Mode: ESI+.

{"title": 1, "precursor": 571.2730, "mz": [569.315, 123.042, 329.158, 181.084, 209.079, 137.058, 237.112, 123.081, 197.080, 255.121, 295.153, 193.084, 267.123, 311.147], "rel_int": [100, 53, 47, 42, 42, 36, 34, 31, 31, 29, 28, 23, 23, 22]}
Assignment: Unknown. RT 9.8 min.

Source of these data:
Sample origin: Homo sapiens
Instrument: maXis
Extract: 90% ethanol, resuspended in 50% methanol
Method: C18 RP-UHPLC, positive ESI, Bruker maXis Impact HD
Run type: standard
Project: feeding study
Tags: human, fecal, swab wash test
Repository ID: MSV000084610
